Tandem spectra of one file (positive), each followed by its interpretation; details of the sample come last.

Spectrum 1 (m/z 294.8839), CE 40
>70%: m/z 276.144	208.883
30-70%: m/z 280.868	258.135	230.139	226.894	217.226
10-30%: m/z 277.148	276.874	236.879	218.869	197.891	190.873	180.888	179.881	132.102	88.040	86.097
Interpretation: Likely iron adduct ion: Fe2C4H7O8+. (p = 0.70) The spectrum may be mixed. tR 4.4 min.

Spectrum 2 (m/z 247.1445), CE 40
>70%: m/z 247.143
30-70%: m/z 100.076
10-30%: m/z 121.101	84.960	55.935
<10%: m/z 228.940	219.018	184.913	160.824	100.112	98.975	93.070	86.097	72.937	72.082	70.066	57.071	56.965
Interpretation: By mass alone: 100.112 C6H14N+, 100.076 C5H10NO+, 93.070 C7H9+, 86.097 C5H12N+, 72.082 C4H10N+, 70.066 C4H8N+, 57.071 C4H9+. No formula scored well. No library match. The spectrum may be mixed. tR 4.4 min.

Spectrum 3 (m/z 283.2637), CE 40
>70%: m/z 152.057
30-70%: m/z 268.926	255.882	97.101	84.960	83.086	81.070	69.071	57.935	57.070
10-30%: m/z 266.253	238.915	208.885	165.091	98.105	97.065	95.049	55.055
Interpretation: Tentative composition C18H35O2+. This scan alone may not settle the call. The spectrum may be mixed. tR 4.4 min.

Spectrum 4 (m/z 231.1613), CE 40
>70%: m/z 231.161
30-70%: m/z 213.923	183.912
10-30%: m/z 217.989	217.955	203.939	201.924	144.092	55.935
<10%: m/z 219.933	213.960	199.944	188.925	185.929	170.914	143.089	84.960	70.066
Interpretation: Tentative composition C11H21N2O3+. What was isolated is the M+2 isotope of that ion. The spectrum may be mixed. tR 4.4 min.

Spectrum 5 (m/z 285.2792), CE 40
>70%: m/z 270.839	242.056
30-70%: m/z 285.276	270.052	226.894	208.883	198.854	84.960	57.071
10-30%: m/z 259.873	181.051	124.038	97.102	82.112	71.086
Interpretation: Tentative composition C18H37O2+. This spectrum alone may not be enough to confirm it. The spectrum may be mixed. tR 4.4 min.

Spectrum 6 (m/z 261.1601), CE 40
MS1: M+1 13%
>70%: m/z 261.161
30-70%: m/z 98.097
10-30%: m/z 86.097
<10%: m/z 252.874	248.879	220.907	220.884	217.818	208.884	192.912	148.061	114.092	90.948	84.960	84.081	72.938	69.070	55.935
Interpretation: Tentative formulas, best first: C15H21N2O2+ (score 0.56, explains 41%). If right, neutral C15H20N2O2, [M+H]+. Assuming C15H21N2O2+: fragment formulas: 114.092 C6H12NO+, 98.097 C6H12N+, 86.097 C5H12N+, 84.081 C5H10N+, 69.070 C5H9+. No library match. tR 4.4 min.

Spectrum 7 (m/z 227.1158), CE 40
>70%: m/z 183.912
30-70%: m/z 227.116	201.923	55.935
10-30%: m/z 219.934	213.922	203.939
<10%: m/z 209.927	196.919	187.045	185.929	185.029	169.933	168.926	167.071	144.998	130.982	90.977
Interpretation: Ion formula C12H16N2NaO+; adduct and structure open. This ion alone may not settle the call. Much of the strong signal is not assigned to this ion. The spectrum may be mixed. tR 4.4 min.

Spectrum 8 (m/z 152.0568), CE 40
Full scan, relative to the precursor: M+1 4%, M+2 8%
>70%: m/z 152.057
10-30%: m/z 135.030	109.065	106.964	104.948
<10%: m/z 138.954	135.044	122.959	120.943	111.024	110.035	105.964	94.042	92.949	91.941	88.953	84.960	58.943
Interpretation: Ion formula C5H6N5O+; adduct and structure open. tR 4.4 min.

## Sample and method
Organism: Triticum aestivum
Acquired on: Thermo Q Exactive HF-X Orbitrap
Sample: material: grain; strain: Zhoumai 22; extract: 80% methanol; method: positive polarity, C18; sample source: wheat grains; cultivar: ZM22
Project: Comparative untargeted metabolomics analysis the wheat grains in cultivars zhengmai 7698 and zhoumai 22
